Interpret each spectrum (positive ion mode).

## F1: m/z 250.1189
DOMINANT [over 50%]: 120.044 [C7H6NO+] | INTERMEDIATE [10 to 50%]: 148.040 [C8H6NO2+],92.052,233.094 [C12H13N2O3+],105.044 [C6H5N2+] | MINOR [up to 10%]: 191.083 [C10H11N2O2+],146.057 [C4H8N3O3+],173.070 [C10H9N2O+],214.980,130.043
Annotation: [M+H]+ of C12H15N3O3; best candidate, uncertain: 2-[[(2S)-2-acetamidopropanoyl]amino]benzamide, CC(=O)NC(C)C(=O)Nc1ccccc1C(N)=O. (p = 0.57). Eluted at 1.8 min.
Candidates for C12H15N3O3 [M+H]+, with the chance of each: 2-[[(2S)-2-acetamidopropanoyl]amino]benzamide, CC(=O)NC(C)C(=O)Nc1ccccc1C(N)=O 0.57; not listed 0.43

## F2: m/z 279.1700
DOMINANT [over 50%]: 120.080 [C8H10N+] | INTERMEDIATE [10 to 50%]: 103.055 [C8H7+],105.049 | MINOR [up to 10%]: 86.097 [C5H12N+],146.036,120.024,109.070,77.047,104.062,279.169 [C15H23N2O3+ (precursor)]
Annotation: Tentatively 2-[[(2S)-2-amino-3-phenylpropanoyl]amino]hexanoic acid, CCCCC(NC(=O)C(N)Cc1ccccc1)C(=O)O or a related isomer (C15H22N2O3, [M+H]+). (p = 0.52). Eluted at 2.0 min.

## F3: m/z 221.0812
DOMINANT [over 50%]: 221.081 [C12H13O4+ (precursor)],145.065 [C10H9O+],155.060,173.059 [C11H9O2+] | INTERMEDIATE [10 to 50%]: 115.055 [C9H7+],191.070 [C11H11O3+],91.055 [C7H7+],105.043,127.054 [C10H7+],163.075 [C10H11O2+]
Annotation: Composition C12H13O4+; not identified further. Likely class: Tetralins. (p = 1.00). Eluted at 2.0 min.
Candidates for C12H14O5 [M+H-H2O]+, with the chance of each: COc1cc2c(c(O)c1CO)C(=O)CCC2O 0.30; not listed 0.70

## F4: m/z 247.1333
DOMINANT [over 50%]: 247.133 [C15H19O3+ (precursor)] | INTERMEDIATE [10 to 50%]: 120.057,152.046,102.046,148.051,91.054 [C7H7+],135.044 [C8H7O2+],121.065 [C8H9O+],123.048,149.059 [C9H9O2+]
Annotation: Best ion formula, uncertain: C15H19O3+. (p = 0.82). Eluted at 2.4 min.

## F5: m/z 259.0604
DOMINANT [over 50%]: 259.060 [C14H11O5+ (precursor)] | INTERMEDIATE [10 to 50%]: 185.060 [C12H9O2+],244.035 | MINOR [up to 10%]: 241.048 [C14H9O4+],213.056 [C13H9O3+],128.060,168.055,216.039,147.047,187.075 [C12H11O2+]
Annotation: Tentatively Alternariol, Cc1cc(O)cc2oc(=O)c3c(O)cc(O)cc3c12 or a related isomer (C14H10O5, [M+H]+). (p = 0.58). Eluted at 2.8 min.
Candidates for C14H10O5 [M+H]+, with the chance of each: Alternariol, Cc1cc(O)cc2oc(=O)c3c(O)cc(O)cc3c12 0.28; Norlichexanthone, Cc1cc(O)cc2oc3cc(O)cc(O)c3c(=O)c12 0.21; not listed 0.51

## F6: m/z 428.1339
DOMINANT [over 50%]: 269.046 [C15H9O5+],325.036 [C17H9O7+],86.098 [C5H12N+] | INTERMEDIATE [10 to 50%]: 343.045 [C17H11O8+],297.041 [C16H9O6+],344.044 [C16H10NO8+],410.116,326.054,241.050 [C14H9O4+],229.049 [C13H9O4+]
Annotation: Best ion formula, uncertain: C22H22NO8+. (p = 0.54). Eluted at 2.9 min.

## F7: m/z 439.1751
DOMINANT [over 50%]: 311.057 [C17H11O6+],293.046 [C17H9O5+] | INTERMEDIATE [10 to 50%]: 367.120 [C21H19O6+],177.016,195.029 [C9H7O5+],312.044,135.045 [C8H7O2+],294.051 | MINOR [up to 10%]: 365.093,209.059 [C14H9O2+]
Annotation: C25H27O7+; most likely C25H26O7 as [M+H]+. No structure assigned. (p = 0.86). Eluted at 3.0 min.

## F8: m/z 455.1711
DOMINANT [over 50%]: 399.107 [C21H19O8+],327.049 [C17H11O7+] | INTERMEDIATE [10 to 50%]: 193.014 [C9H5O5+],455.165 [C25H27O8+ (precursor)],309.043,339.087 [C19H15O6+],211.022 [C9H7O6+],365.105 [C21H17O6+],177.019 [C9H5O4+],205.046
Annotation: C25H27O8+; most likely C25H26O8 as [M+H]+. No structure assigned. This scan alone may not settle the call. (p = 0.73). Eluted at 3.1 min.

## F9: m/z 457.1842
DOMINANT [over 50%]: 311.055 [C17H11O6+],293.047 | INTERMEDIATE [10 to 50%]: 383.112 [C21H19O7+],367.118 [C21H19O6+],312.062,195.029 [C9H7O5+],177.017 [C9H5O4+],294.045 | MINOR [up to 10%]: 457.187 [C25H29O8+ (precursor)],365.099
Annotation: C25H29O8+; most likely C25H28O8 as [M+H]+. No structure assigned. (p = 0.80). Eluted at 3.3 min.

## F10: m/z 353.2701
DOMINANT [over 50%]: 261.224 [C18H29O+],95.084 [C7H11+] | INTERMEDIATE [10 to 50%]: 133.101 [C10H13+],262.222,135.042 [C8H7O2+],173.127,275.092,107.086 [C8H11+],117.071 [C9H9+],233.228 [C17H29+]
Annotation: Best ion formula, uncertain: C21H37O4+. (p = 0.86). Eluted at 3.6 min.

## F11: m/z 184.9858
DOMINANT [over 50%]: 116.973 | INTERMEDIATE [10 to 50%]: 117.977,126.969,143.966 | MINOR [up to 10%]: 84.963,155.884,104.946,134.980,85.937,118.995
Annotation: Reads as inorganic or metal-containing ion. (p = 0.80). Eluted at 7.8 min.

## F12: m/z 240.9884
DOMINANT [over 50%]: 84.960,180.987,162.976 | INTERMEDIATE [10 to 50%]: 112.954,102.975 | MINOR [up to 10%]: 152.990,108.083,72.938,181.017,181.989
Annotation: Reads as inorganic or metal-containing ion. (p = 0.80). Eluted at 7.8 min.

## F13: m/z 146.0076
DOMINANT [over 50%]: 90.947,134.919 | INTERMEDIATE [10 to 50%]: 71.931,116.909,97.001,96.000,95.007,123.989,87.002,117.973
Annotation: Reads as inorganic or metal-containing ion. This scan alone may not settle the call. (p = 0.78). Eluted at 7.9 min.

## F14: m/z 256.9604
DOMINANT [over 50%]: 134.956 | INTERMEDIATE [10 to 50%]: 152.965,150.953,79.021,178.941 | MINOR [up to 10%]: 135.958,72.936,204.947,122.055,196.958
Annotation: Reads as inorganic or metal-containing ion. (p = 0.80). Eluted at 8.0 min.

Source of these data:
Instrument: Maxis II HD Bruker q-TOF
Sample: run type: standard; material: 3-methyl-3,4-dihydro-1H-1,4-benzodiazepine-2,5-dione
Study: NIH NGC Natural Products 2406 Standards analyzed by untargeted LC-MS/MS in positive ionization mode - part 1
